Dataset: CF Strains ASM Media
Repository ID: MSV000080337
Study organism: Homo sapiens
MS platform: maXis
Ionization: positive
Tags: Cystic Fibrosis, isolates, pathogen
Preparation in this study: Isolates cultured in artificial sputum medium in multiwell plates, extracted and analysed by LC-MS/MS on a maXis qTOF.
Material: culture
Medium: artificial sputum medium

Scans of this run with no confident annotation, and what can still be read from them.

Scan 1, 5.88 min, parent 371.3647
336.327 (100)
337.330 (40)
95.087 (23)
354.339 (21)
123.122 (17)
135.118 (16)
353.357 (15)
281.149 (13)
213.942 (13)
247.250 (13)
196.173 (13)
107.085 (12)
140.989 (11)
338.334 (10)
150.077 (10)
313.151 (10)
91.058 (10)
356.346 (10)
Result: Tentative composition C22H47N2O2+.

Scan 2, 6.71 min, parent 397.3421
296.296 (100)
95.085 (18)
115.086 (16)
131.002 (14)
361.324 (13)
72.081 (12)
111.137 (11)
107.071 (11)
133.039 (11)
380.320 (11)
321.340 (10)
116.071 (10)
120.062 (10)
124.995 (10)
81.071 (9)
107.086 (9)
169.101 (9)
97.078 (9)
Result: Candidate ion formulas, none certain: C23H45N2O3+ 0.88. If right, neutral C23H44N2O3, [M+H]+. By mass alone: 116.071 C5H10NO2+, 115.086 C5H11N2O+, 107.086 C8H11+, 81.071 C6H9+, 72.081 C4H10N+.

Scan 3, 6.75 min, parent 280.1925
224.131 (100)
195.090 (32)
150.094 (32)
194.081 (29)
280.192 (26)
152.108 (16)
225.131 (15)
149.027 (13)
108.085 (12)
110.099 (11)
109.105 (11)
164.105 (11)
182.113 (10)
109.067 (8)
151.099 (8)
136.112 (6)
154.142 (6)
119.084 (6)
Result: Tentative composition C16H26NO3+. Much of the strong signal is not assigned to this ion.

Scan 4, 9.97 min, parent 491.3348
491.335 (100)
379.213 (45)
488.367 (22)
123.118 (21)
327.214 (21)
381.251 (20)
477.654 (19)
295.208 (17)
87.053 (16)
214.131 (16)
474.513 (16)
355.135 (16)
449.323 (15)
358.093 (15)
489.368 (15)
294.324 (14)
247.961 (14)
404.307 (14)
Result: Losses from the precursor: C2H2O to 449.323. By mass alone: 123.118 C9H15+.

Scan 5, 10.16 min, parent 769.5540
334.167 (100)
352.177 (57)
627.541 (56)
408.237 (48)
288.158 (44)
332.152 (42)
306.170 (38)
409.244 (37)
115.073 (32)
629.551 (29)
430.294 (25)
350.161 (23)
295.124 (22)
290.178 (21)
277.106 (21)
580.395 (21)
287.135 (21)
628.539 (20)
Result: Losses from the precursor: C2H8NO4P to 628.539.
